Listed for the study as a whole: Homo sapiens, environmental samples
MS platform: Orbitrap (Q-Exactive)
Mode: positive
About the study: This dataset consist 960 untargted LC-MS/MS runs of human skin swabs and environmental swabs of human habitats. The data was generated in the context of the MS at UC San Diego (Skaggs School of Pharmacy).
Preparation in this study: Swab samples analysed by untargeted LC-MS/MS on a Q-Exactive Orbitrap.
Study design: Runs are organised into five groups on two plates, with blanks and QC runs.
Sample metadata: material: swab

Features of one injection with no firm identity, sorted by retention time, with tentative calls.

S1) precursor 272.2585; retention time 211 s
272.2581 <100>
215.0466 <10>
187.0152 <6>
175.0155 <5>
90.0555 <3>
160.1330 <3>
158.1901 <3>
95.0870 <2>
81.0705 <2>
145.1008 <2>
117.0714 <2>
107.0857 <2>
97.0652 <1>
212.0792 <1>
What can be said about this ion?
Best ion formula, uncertain: C16H34NO2+.

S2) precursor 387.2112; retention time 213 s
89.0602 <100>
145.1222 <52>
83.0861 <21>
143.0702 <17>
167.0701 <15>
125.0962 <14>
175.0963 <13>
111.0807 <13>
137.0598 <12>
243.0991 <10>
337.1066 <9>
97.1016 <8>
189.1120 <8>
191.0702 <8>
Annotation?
Best ion formula, uncertain: C16H36O8P+. Estimated probability 0.56.
Fragment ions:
- 83.0861 C6H11+
- 89.0602 C4H9O2+
- 97.1016 C7H13+
- 111.0807 C7H11O+
- 125.0962 C8H13O+
- 137.0598 C8H9O2+
- 143.0702 C7H11O3+
- 145.1222 C8H17O2+
- 167.0701 C9H11O3+
- 175.0963 C8H15O4+
- 189.1120 C9H17O4+
- 191.0702 C11H11O3+
- 243.0991 C8H20O6P+
Chance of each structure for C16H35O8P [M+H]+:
- bis[2-(2-butoxyethoxy)ethyl] hydrogen phosphate, CCCCOCCOCCOP(=O)(O)OCCOCCOCCCC: 0.38
- something else: 0.62

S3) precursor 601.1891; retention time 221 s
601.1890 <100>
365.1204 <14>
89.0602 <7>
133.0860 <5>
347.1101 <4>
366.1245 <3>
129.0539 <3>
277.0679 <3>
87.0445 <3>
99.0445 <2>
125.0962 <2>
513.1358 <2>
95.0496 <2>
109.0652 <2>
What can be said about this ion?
Tentatively O=C(OCCOCCO)c1ccccc1C(=O)OCCOCCOC(=O)c1ccccc1C(=O)OCCOCCO (C28H34O13, [M+Na]+). Estimated probability 0.57.
Fragment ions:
- 87.0445 C4H7O2+
- 89.0602 C4H9O2+
- 95.0496 C6H7O+
- 99.0445 C5H7O2+
- 109.0652 C7H9O+
- 125.0962 C8H13O+
- 129.0539 C6H9O3+
- 277.0679 C12H14NaO6+
- 347.1101 C16H20NaO7+
- 365.1204 C16H22NaO8+
- 513.1358 C24H26NaO11+
- 601.1890 precursor
Chance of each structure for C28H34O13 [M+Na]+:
- O=C(OCCOCCO)c1ccccc1C(=O)OCCOCCOC(=O)c1ccccc1C(=O)OCCOCCO: 0.57
- something else: 0.43

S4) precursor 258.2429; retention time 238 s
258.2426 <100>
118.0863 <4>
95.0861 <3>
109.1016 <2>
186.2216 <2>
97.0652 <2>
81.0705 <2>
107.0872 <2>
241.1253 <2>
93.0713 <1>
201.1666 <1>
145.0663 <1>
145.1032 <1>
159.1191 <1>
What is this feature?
Ion formula C15H32NO2+; adduct and structure open.

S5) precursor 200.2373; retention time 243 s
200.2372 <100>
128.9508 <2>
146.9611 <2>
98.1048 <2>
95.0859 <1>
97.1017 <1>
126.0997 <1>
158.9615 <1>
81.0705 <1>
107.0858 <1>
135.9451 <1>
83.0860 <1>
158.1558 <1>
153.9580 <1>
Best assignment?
Best ion formula, uncertain: C13H30N+. May be an in-source fragment.

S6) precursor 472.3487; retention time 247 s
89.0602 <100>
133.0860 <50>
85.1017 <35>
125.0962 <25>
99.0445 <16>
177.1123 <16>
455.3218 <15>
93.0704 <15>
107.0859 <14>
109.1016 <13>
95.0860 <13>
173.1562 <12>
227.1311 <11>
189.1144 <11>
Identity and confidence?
Likely formula C22H46O9 ([M+NH4]+, ion C22H50NO9+). Estimated probability 0.81.
Fragment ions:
- 85.1017 C6H13+
- 89.0602 C4H9O2+
- 93.0704 C7H9+
- 95.0860 C7H11+
- 99.0445 C5H7O2+
- 107.0859 C8H11+
- 109.1016 C8H13+
- 125.0962 C8H13O+
- 177.1123 C8H17O4+
- 189.1144 C12H15NO+•
- 455.3218 C22H47O9+
Chance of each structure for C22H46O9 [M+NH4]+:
- CCCCCCOCCOCCOCCOCCOCCOCCOCCOCCO: 0.18
- CCC(C)CCOCCOCCOCCOCCOCCOCCOCCOCCO: 0.08
- something else: 0.74

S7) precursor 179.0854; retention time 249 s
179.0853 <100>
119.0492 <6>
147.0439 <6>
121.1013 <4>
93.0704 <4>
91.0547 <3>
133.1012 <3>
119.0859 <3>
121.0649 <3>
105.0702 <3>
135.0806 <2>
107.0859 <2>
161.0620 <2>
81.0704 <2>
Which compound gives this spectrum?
By mass alone: 105.0702 C8H9+, 91.0547 C7H7+. Possible markers: 91.0547 (benzyl or tropylium).

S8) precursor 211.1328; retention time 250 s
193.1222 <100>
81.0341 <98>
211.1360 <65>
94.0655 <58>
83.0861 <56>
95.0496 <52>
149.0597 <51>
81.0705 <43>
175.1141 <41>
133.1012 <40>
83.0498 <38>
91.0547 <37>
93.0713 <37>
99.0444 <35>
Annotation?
Mass differences fit H2O to 193.1222. By mass alone: 99.0444 C5H7O2+, 95.0496 C6H7O+, 91.0547 C7H7+, 83.0861 C6H11+, 83.0498 C5H7O+, 81.0705 C6H9+, 81.0341 C5H5O+. Possible markers: 91.0547 (benzyl or tropylium).

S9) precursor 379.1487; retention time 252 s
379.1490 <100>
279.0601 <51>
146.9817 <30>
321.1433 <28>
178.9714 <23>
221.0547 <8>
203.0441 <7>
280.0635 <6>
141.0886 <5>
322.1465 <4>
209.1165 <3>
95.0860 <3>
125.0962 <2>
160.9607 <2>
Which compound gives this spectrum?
Likely formula C14H29O8P ([M+Na]+, ion C14H29NaO8P+). Estimated probability 0.83.
Fragment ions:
- 95.0860 C7H11+
- 125.0962 C8H13O+
- 141.0886 C6H14NaO2+
- 146.9817 C2H5NaO4P+
- 160.9607 C2H3NaO5P+
- 178.9714 C2H5NaO6P+
- 203.0441 C6H13NaO4P+
- 209.1165 C12H17O3+
- 221.0547 C6H15NaO5P+
- 279.0601 C8H17NaO7P+
- 321.1433 C12H27NaO6P+
- 379.1490 precursor
Chance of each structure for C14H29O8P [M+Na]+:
- CCCCOCCOP(=O)(OCCOCCCC)OCC(=O)O (in silico): 0.15
- 2-bis(hexylperoxy)phosphoryloxyacetic acid, CCCCCCOOP(=O)(OCC(=O)O)OOCCCCCC: 0.03
- something else: 0.82

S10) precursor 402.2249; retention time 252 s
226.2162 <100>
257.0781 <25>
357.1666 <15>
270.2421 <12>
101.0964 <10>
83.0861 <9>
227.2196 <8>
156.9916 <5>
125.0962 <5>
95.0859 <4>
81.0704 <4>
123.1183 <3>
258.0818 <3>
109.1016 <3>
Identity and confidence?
Candidate ion formulas, none certain: C21H33NNaO5+ (score 0.08, explains 84%). Mass differences fit C2H7N to 357.1666. By mass alone: 125.0962 C8H13O+, 101.0964 C6H13O+, 83.0861 C6H11+.

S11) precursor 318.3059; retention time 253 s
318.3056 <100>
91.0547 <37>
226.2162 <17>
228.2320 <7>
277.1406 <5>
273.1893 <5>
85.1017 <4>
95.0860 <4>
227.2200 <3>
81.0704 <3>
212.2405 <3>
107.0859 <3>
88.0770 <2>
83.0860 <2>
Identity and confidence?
By mass alone: 107.0859 C8H11+, 95.0860 C7H11+, 91.0547 C7H7+, 85.1017 C6H13+, 83.0860 C6H11+, 81.0704 C6H9+. Possible markers: 91.0547 (benzyl or tropylium).

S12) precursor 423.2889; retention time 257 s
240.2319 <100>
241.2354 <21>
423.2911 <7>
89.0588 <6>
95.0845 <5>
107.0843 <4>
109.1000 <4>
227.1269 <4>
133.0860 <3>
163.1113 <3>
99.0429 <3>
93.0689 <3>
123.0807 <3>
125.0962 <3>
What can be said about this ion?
Best ion formula, uncertain: C20H43N2O5S+. Another ion of the same compound would help confirm this. Estimated probability 0.63.
Fragment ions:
- 240.2319 C15H30NO+
- 423.2911 precursor

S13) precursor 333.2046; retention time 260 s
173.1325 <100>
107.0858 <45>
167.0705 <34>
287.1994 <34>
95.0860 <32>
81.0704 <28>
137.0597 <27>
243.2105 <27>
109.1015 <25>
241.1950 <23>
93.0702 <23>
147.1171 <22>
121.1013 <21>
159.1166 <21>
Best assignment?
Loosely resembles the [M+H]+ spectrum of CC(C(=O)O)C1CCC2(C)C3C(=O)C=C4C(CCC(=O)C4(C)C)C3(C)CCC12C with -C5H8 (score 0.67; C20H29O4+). Candidate ion formulas, none certain: C20H29O4+ (score 0.68, explains 96%). If C20H29O4+: fragments: 287.1994 C19H27O2+, 243.2105 C18H27+, 241.1950 C18H25+, 173.1325 C13H17+, 167.0705 C9H11O3+, 159.1166 C12H15+, 147.1171 C11H15+, 137.0597 C8H9O2+, 121.1013 C9H13+, 109.1015 C8H13+, 107.0858 C8H11+, 95.0860 C7H11+, 93.0702 C7H9+, 81.0704 C6H9+. Mass differences fit CH2O2 to 287.1994.

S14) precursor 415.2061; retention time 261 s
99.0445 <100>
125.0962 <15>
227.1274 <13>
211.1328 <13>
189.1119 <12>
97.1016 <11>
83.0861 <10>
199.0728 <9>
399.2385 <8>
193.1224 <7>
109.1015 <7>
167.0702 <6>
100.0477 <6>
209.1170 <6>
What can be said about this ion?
Candidate ion formulas, none certain: C19H31N2O8+ (score 0.13, explains 83%). By mass alone: 125.0962 C8H13O+, 109.1015 C8H13+, 99.0445 C5H7O2+, 97.1016 C7H13+, 83.0861 C6H11+.

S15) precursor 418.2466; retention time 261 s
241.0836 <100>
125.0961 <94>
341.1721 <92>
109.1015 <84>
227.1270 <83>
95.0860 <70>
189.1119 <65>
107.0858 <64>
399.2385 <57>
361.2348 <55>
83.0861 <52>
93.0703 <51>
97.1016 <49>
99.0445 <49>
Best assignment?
By mass alone: 125.0961 C8H13O+, 109.1015 C8H13+, 107.0858 C8H11+, 99.0445 C5H7O2+, 97.1016 C7H13+, 95.0860 C7H11+, 93.0703 C7H9+, 83.0861 C6H11+.

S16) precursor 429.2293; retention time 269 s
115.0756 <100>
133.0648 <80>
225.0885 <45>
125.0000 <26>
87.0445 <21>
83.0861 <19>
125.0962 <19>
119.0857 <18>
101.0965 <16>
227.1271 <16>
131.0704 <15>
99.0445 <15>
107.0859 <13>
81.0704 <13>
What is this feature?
By mass alone: 131.0704 C6H11O3+, 125.0962 C8H13O+, 119.0857 C9H11+, 115.0756 C6H11O2+, 107.0859 C8H11+, 101.0965 C6H13O+, 99.0445 C5H7O2+, 87.0445 C4H7O2+, 83.0861 C6H11+, 81.0704 C6H9+.

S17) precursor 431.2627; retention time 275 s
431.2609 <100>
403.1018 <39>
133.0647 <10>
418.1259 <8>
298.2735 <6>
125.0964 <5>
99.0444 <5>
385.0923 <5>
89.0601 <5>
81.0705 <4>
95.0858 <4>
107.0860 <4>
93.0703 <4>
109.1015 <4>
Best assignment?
By mass alone: 125.0964 C8H13O+, 109.1015 C8H13+, 107.0860 C8H11+, 99.0444 C5H7O2+, 95.0858 C7H11+, 93.0703 C7H9+, 89.0601 C4H9O2+, 81.0705 C6H9+.

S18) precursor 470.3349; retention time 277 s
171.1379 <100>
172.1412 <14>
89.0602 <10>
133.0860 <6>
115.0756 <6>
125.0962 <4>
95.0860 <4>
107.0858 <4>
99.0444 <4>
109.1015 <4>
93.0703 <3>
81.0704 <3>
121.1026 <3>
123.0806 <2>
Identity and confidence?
Tentatively CCCCCCCC(=O)OCCOCCOCCOCCOCCOCCOCCO (C22H44O9, [M+NH4]+). Likely class: Fatty Acyls. Estimated probability 0.69.
Fragment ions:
- 89.0602 C4H9O2+
- 115.0756 C6H11O2+
- 171.1379 C10H19O2+
Chance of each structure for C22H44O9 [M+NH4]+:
- CCCCCCCC(=O)OCCOCCOCCOCCOCCOCCOCCO: 0.69
- something else: 0.31

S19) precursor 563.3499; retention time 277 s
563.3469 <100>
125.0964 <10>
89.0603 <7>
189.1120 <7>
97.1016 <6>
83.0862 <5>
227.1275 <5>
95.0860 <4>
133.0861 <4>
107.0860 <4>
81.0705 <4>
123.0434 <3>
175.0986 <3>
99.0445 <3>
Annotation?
By mass alone: 125.0964 C8H13O+, 107.0860 C8H11+, 99.0445 C5H7O2+, 97.1016 C7H13+, 95.0860 C7H11+, 89.0603 C4H9O2+, 83.0862 C6H11+, 81.0705 C6H9+. Possible markers: 89.0603 (polyethylene glycol unit).

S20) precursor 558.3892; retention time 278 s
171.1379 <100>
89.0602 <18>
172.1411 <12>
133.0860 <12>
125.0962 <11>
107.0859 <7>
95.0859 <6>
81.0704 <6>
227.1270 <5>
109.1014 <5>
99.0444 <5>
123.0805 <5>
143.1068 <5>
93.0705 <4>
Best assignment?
By mass alone: 125.0962 C8H13O+, 109.1014 C8H13+, 107.0859 C8H11+, 95.0859 C7H11+, 89.0602 C4H9O2+, 81.0704 C6H9+. Possible markers: 89.0602 (polyethylene glycol unit).

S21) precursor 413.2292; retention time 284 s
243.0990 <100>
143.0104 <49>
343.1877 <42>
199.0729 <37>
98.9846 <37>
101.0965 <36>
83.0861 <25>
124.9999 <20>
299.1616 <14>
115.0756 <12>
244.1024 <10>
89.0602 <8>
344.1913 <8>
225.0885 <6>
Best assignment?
Likely formula C18H37O8P ([M+H]+, ion C18H38O8P+). Likely class: Organic phosphoric acids and derivatives. Estimated probability 0.87.
Fragment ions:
- 83.0861 C6H11+
- 89.0602 C4H9O2+
- 98.9846 H4O4P+
- 101.0965 C6H13O+
- 115.0756 C6H11O2+
- 124.9999 C2H6O4P+
- 143.0104 C2H8O5P+
- 199.0729 C6H16O5P+
- 225.0885 C8H18O5P+
- 243.0990 C8H20O6P+
- 299.1616 C12H28O6P+
- 343.1877 C14H32O7P+
Chance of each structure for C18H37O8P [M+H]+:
- bis(2-butoxyethyl) 2-(4-oxobutoxy)ethyl phosphate, CCCCOCCOP(=O)(OCCOCCCC)OCCOCCCC=O: 0.07
- CCCCOCCOP(=O)(OCCOCCCC)OCCOCCC(C)=O (in silico): 0.07
- something else: 0.86

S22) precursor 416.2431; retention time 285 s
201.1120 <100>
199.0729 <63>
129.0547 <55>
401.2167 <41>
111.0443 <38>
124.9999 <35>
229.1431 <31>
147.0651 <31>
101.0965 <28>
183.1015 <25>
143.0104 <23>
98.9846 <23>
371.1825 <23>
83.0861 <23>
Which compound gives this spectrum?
By mass alone: 129.0547 C6H9O3+, 111.0443 C6H7O2+, 101.0965 C6H13O+, 83.0861 C6H11+.

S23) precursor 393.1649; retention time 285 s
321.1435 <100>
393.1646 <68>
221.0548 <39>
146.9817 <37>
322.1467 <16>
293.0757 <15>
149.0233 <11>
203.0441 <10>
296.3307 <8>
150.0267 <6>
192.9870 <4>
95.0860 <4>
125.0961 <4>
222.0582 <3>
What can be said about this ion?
Likely formula C15H31O8P ([M+Na]+, ion C15H31NaO8P+). Likely class: Organic phosphoric acids and derivatives. Estimated probability 0.86.
Fragment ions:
- 146.9817 C2H5NaO4P+
- 149.0233 C8H5O3+
- 192.9870 C3H7NaO6P+
- 203.0441 C6H13NaO4P+
- 221.0548 C6H15NaO5P+
- 293.0757 C9H19NaO7P+
- 321.1435 C12H27NaO6P+
- 393.1646 precursor
Chance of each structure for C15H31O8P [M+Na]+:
- 2-[bis(2-butoxyethoxy)phosphoryloxy]ethyl formate, CCCCOCCOP(=O)(OCCOC=O)OCCOCCCC: 0.28
- CCCCOCCOP(=O)(OCCOCCCC)OCCC(=O)O (in silico): 0.13
- something else: 0.59

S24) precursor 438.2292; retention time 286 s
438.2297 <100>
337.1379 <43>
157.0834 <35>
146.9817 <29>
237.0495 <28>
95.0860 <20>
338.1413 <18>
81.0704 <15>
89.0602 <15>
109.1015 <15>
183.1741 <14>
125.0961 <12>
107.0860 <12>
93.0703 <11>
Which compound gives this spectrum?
By mass alone: 125.0961 C8H13O+, 109.1015 C8H13+, 107.0860 C8H11+, 95.0860 C7H11+, 93.0703 C7H9+, 89.0602 C4H9O2+, 81.0704 C6H9+. Possible markers: 89.0602 (polyethylene glycol unit).

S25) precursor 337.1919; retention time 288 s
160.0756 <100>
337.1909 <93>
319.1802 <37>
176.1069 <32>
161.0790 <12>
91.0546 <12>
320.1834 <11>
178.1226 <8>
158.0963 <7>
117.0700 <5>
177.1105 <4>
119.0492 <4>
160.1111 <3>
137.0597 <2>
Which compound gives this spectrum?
Candidate ion formulas, none certain: C21H25N2O2+ (score 0.73, explains 79%). If right, neutral C21H24N2O2, [M+H]+. If C21H25N2O2+: main product ions: 319.1802 C21H23N2O+, 178.1226 C11H16NO+, 176.1069 C11H14NO+, 160.0756 C10H10NO+, 158.0963 C11H12N+, 117.0700 C9H9+, 91.0546 C7H7+.

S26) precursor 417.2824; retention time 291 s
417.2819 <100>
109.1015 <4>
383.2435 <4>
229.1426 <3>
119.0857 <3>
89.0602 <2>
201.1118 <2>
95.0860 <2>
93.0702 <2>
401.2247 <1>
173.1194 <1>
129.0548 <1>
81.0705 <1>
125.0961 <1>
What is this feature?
Best ion formula, uncertain: C20H42NaO7+. Another ion of the same compound would help confirm this. Estimated probability 0.62.
Fragment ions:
- 81.0705 C6H9+
- 89.0602 C4H9O2+
- 93.0702 C7H9+
- 95.0860 C7H11+
- 109.1015 C8H13+
- 119.0857 C9H11+
- 125.0961 C8H13O+
- 129.0548 C6H9O3+
- 201.1118 C10H17O4+
- 229.1426 C12H21O4+
- 417.2819 precursor

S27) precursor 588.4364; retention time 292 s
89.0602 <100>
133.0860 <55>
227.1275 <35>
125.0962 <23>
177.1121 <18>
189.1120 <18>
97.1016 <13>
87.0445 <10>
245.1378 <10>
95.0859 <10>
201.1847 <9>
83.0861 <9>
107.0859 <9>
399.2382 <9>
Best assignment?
By mass alone: 125.0962 C8H13O+, 107.0859 C8H11+, 97.1016 C7H13+, 95.0859 C7H11+, 89.0602 C4H9O2+, 87.0445 C4H7O2+, 83.0861 C6H11+. Possible markers: 89.0602 (polyethylene glycol unit).

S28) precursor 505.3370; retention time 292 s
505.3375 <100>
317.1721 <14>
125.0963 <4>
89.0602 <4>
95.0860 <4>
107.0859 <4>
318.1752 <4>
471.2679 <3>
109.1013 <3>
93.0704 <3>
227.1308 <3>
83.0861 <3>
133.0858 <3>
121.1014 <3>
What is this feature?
Likely formula C24H50O9 ([M+Na]+, ion C24H50NaO9+). Another ion of the same compound would help confirm this. Estimated probability 0.74.
Fragment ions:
- 83.0861 C6H11+
- 89.0602 C4H9O2+
- 93.0704 C7H9+
- 95.0860 C7H11+
- 107.0859 C8H11+
- 109.1013 C8H13+
- 121.1014 C9H13+
- 125.0963 C8H13O+
- 505.3375 precursor

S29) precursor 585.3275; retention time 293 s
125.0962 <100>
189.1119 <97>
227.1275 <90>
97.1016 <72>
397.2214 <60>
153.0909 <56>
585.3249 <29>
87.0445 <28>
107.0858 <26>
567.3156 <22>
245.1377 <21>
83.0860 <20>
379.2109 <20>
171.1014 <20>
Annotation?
Best ion formula, uncertain: C30H49O11+.
Fragment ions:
- 83.0860 C6H11+
- 87.0445 C4H7O2+
- 97.1016 C7H13+
- 107.0858 C8H11+
- 125.0962 C8H13O+
- 153.0909 C9H13O2+
- 171.1014 C9H15O3+
- 189.1119 C9H17O4+
- 227.1275 C12H19O4+
- 245.1377 C12H21O5+
- 379.2109 C21H31O6+
- 397.2214 C21H33O7+
- 567.3156 C30H47O10+
- 585.3249 precursor
